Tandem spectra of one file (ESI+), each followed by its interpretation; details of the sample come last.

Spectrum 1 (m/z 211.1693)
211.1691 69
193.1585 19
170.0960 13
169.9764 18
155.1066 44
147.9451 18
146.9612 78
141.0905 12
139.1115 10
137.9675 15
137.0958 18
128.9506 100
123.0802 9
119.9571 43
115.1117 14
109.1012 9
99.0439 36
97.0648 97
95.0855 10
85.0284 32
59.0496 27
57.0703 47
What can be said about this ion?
C13H23O2+; most likely C13H22O2 as [M+H]+. No structure assigned. Elutes at 2.6 min.
Annotated peaks: m/z 211.1691 C13H23O2+ precursor; m/z 193.1585 C13H21O+; m/z 155.1066 C9H15O2+; m/z 141.0905 C8H13O2+; m/z 139.1115 C9H15O+; m/z 137.0958 C9H13O+; m/z 123.0802 C8H11O+; m/z 115.1117 C7H15O+; m/z 109.1012 C8H13+; m/z 99.0439 C5H7O2+; m/z 97.0648 C6H9O+; m/z 95.0855 C7H11+; m/z 85.0284 C4H5O2+; m/z 59.0496 C3H7O+; m/z 57.0703 C4H9+

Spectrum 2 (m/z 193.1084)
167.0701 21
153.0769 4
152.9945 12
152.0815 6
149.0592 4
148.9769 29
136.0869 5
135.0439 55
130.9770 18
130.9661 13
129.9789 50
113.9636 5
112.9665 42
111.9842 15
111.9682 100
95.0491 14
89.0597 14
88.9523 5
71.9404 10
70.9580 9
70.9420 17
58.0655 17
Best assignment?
Ion formula probably C9H13N4O+. Another ion of the same compound would help confirm this. Some main peaks are unassigned, so the spectrum may be mixed. Elutes at 2.6 min.

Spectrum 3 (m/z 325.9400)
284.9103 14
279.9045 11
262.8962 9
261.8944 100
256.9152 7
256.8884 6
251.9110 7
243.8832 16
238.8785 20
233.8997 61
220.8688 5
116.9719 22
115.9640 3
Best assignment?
Reads as inorganic or metal-containing ion. Elutes at 2.6 min.

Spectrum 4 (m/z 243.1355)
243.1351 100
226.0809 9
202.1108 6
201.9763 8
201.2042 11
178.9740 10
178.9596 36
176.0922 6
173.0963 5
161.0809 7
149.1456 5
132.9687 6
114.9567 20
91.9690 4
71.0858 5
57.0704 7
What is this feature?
Ion formula probably C14H20NaO2+. Another ion of the same compound would help confirm this. Elutes at 2.6 min.

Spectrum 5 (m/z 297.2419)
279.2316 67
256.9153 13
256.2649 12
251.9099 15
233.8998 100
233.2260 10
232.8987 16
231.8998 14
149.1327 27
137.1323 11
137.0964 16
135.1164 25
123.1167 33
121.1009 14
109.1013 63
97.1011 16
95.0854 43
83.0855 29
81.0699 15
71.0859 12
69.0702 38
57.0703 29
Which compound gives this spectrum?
Ion formula C18H33O3+; adduct and structure open. Elutes at 2.6 min.
Annotated peaks: m/z 279.2316 C18H31O2+; m/z 233.2260 C17H29+; m/z 149.1327 C11H17+; m/z 137.1323 C10H17+; m/z 137.0964 C9H13O+; m/z 135.1164 C10H15+; m/z 123.1167 C9H15+; m/z 121.1009 C9H13+; m/z 109.1013 C8H13+; m/z 97.1011 C7H13+; m/z 95.0854 C7H11+; m/z 83.0855 C6H11+; m/z 81.0699 C6H9+; m/z 71.0859 C5H11+; m/z 69.0702 C5H9+; m/z 57.0703 C4H9+

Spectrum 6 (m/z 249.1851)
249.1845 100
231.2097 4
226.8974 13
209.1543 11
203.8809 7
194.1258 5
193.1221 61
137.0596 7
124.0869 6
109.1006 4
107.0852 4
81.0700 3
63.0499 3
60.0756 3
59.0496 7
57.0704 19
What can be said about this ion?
Tentatively 3',5'-Bis(tert-butyl)-4'-hydroxyacetophenone, CC(=O)c1cc(C(C)(C)C)c(O)c(C(C)(C)C)c1 or a related isomer (C16H24O2, [M+H]+). Elutes at 2.6 min.
Chance of each structure for C16H24O2 [M+H]+: 3',5'-Bis(tert-butyl)-4'-hydroxyacetophenone, CC(=O)c1cc(C(C)(C)C)c(O)c(C(C)(C)C)c1 0.28; other 0.72
Annotated peaks: m/z 249.1845 C16H25O2+ precursor; m/z 209.1543 C13H21O2+; m/z 193.1221 C12H17O2+; m/z 137.0596 C8H9O2+; m/z 109.1006 C8H13+; m/z 107.0852 C8H11+; m/z 81.0700 C6H9+; m/z 59.0496 C3H7O+; m/z 57.0704 C4H9+

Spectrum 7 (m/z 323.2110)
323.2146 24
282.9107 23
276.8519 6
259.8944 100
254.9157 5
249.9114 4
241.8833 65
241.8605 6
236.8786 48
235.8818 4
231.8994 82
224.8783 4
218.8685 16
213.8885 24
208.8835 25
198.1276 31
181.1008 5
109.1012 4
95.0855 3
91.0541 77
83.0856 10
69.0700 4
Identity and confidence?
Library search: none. Formula: undetermined. Elutes at 2.7 min.

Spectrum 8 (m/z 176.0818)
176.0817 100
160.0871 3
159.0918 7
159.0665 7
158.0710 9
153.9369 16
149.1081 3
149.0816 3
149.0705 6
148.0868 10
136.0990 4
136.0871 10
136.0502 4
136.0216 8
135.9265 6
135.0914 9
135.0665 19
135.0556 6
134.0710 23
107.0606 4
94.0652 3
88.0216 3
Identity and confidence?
C9H10N3O+; most likely C9H9N3O as [M+H]+. No structure assigned. Elutes at 2.7 min.

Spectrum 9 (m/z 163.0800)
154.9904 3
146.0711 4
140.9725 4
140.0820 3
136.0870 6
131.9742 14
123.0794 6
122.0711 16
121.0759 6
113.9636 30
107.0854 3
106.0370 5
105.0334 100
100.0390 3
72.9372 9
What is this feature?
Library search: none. Formula: undetermined. Elutes at 2.7 min.

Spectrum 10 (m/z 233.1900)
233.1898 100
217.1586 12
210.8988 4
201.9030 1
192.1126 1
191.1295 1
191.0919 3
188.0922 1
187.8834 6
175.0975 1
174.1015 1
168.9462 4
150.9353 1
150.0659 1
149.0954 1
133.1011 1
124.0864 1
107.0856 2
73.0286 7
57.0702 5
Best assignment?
Ion formula C16H25O+; adduct and structure open. A better scan would help confirm this. Elutes at 2.7 min.

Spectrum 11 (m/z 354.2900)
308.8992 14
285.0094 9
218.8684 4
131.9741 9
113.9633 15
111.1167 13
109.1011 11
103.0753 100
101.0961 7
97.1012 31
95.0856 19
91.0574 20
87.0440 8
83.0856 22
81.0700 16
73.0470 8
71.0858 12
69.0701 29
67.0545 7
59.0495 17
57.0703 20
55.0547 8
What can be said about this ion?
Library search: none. Formula: undetermined. Elutes at 2.7 min.

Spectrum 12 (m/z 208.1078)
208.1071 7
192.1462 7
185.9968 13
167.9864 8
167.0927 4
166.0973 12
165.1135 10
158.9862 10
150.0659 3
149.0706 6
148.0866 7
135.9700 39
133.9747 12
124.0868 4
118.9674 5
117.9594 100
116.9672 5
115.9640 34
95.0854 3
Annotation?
Ion formula probably C10H14N3O2+. This spectrum alone may not be enough to confirm it. Some main peaks are unassigned, so the spectrum may be mixed. Elutes at 2.7 min.

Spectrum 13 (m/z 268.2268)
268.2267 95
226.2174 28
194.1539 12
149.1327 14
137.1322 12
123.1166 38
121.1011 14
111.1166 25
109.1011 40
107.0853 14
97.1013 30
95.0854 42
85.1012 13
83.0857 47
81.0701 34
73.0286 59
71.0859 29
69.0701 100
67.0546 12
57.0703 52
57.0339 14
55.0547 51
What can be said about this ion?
Ion formula probably C16H30NO2+. Elutes at 2.7 min.
Annotated peaks: m/z 268.2267 C16H30NO2+ precursor; m/z 226.2174 C14H28NO+; m/z 194.1539 C12H20NO+; m/z 149.1327 C11H17+; m/z 137.1322 C10H17+; m/z 123.1166 C9H15+; m/z 121.1011 C9H13+; m/z 111.1166 C8H15+; m/z 109.1011 C8H13+; m/z 107.0853 C8H11+; m/z 97.1013 C7H13+; m/z 95.0854 C7H11+; m/z 85.1012 C6H13+; m/z 83.0857 C6H11+; m/z 81.0701 C6H9+; m/z 73.0286 C3H5O2+; m/z 71.0859 C5H11+; m/z 69.0701 C5H9+; m/z 67.0546 C5H7+; m/z 57.0703 C4H9+; m/z 57.0339 C3H5O+; m/z 55.0547 C4H7+

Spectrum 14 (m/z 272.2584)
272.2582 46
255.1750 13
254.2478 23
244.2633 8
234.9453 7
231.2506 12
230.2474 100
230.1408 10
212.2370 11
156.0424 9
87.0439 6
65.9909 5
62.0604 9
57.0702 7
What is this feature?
Tentatively N-dodecyl-N-(2-hydroxyethyl)acetamide, CCCCCCCCCCCCN(CCO)C(C)=O or a related isomer (C16H33NO2, [M+H]+). Elutes at 2.7 min.
Chance of each structure for C16H33NO2 [M+H]+: N-dodecyl-N-(2-hydroxyethyl)acetamide, CCCCCCCCCCCCN(CCO)C(C)=O 0.39; other 0.61
Annotated peaks: m/z 272.2582 C16H34NO2+ precursor; m/z 254.2478 C16H32NO+; m/z 244.2633 C15H34NO+; m/z 230.2474 C14H32NO+; m/z 212.2370 C14H30N+; m/z 87.0439 C4H7O2+; m/z 62.0604 C2H8NO+; m/z 57.0702 C4H9+

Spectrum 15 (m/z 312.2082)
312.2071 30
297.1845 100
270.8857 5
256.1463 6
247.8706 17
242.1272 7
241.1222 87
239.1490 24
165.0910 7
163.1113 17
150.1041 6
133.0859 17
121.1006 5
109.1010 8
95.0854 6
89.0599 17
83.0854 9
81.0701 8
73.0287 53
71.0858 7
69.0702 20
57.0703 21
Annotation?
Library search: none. Formula: undetermined. Elutes at 2.7 min.

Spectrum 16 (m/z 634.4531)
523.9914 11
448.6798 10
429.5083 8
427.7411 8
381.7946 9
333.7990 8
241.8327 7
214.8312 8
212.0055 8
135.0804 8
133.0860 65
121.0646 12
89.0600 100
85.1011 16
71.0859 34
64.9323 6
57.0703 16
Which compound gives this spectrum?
[M+NH4]+ of C33H60O10, probably Nonoxynol-9, CCCCCCCCCc1ccc(OCCOCCOCCOCCOCCOCCOCCOCCOCCO)cc1. Elutes at 2.7 min.
Chance of each structure for C33H60O10 [M+NH4]+: Nonoxynol-9, CCCCCCCCCc1ccc(OCCOCCOCCOCCOCCOCCOCCOCCOCCO)cc1 0.71; other 0.29
Annotated peaks: m/z 135.0804 C9H11O+; m/z 133.0860 C6H13O3+ from *CCOCCOCCO; m/z 121.0646 C8H9O+; m/z 89.0600 C4H9O2+ from *CCOCCO; m/z 85.1011 C6H13+ from *CCCCCC; m/z 71.0859 C5H11+ from *CCCCC; m/z 57.0703 C4H9+ from *CCCC

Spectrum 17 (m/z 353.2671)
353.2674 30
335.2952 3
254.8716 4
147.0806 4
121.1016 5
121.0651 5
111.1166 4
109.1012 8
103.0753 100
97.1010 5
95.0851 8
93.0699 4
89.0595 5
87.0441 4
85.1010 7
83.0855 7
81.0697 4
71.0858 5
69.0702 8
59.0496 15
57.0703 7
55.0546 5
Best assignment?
Ion formula probably C21H37O4+. A better scan would help confirm this. Elutes at 2.7 min.
Annotated peaks: m/z 353.2674 C21H37O4+ precursor; m/z 121.1016 C9H13+; m/z 121.0651 C8H9O+; m/z 111.1166 C8H15+; m/z 109.1012 C8H13+; m/z 103.0753 C5H11O2+; m/z 97.1010 C7H13+; m/z 95.0851 C7H11+; m/z 93.0699 C7H9+; m/z 87.0441 C4H7O2+; m/z 85.1010 C6H13+; m/z 83.0855 C6H11+; m/z 81.0697 C6H9+; m/z 71.0858 C5H11+; m/z 69.0702 C5H9+; m/z 59.0496 C3H7O+; m/z 57.0703 C4H9+; m/z 55.0546 C4H7+

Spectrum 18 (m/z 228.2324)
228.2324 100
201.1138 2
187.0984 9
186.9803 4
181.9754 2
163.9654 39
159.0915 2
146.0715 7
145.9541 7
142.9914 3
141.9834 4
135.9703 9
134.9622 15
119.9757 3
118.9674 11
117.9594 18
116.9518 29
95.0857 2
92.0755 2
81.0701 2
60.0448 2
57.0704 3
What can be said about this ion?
Reads as inorganic or metal-containing ion. Elutes at 2.8 min.

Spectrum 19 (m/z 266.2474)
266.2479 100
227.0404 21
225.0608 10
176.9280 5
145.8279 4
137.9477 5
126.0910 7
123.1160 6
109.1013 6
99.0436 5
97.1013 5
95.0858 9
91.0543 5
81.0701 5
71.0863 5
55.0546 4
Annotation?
Ion formula probably C17H32NO+. Elutes at 2.8 min.
Annotated peaks: m/z 266.2479 C17H32NO+ precursor; m/z 126.0910 C7H12NO+; m/z 123.1160 C9H15+; m/z 109.1013 C8H13+; m/z 97.1013 C7H13+; m/z 95.0858 C7H11+; m/z 91.0543 C7H7+; m/z 81.0701 C6H9+; m/z 71.0863 C5H11+; m/z 55.0546 C4H7+

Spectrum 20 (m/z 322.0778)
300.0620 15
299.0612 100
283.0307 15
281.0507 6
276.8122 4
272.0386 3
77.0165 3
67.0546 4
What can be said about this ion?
Reads as siloxane background ion. Elutes at 2.8 min.

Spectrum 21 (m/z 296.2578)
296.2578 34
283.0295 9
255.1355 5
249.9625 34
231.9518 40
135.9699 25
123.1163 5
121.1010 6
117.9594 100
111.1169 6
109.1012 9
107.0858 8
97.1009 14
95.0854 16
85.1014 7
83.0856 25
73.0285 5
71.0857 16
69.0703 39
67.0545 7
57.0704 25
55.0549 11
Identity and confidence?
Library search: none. Formula: undetermined. Elutes at 2.8 min.

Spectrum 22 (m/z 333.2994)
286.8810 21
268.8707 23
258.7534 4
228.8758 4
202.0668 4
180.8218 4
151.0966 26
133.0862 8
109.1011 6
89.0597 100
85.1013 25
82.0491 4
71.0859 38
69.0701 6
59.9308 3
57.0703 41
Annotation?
Tentatively 2-[2-(2-tridecoxyethoxy)ethoxy]ethanol, CCCCCCCCCCCCCOCCOCCOCCO or a related isomer (C19H40O4, [M+H]+). Likely class: Organooxygen compounds. Elutes at 2.8 min.
Chance of each structure for C19H40O4 [M+H]+: 2-[2-(2-tridecoxyethoxy)ethoxy]ethanol, CCCCCCCCCCCCCOCCOCCOCCO 0.37; 2-[2-[2-(11-methyldodecoxy)ethoxy]ethoxy]ethanol, CC(C)CCCCCCCCCCOCCOCCOCCO 0.04; other 0.59
Annotated peaks: m/z 151.0966 C6H15O4+; m/z 109.1011 C8H13+; m/z 85.1013 C6H13+; m/z 71.0859 C5H11+; m/z 69.0701 C5H9+; m/z 57.0703 C4H9+

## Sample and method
MS platform: Q Exactive
Study design: Untargeted metabolomics of cheese-associated microbial cultures, including bacterial and fungal isolates grown alone and in co-culture with E. coli strains. The design includes monocultures and pairwise co-cultures plus solvent, wash and standard runs.
Method: C18 RP-UHPLC positive, Q Exactive
Run type: blank
Study: cheese cultures - Jan 2018
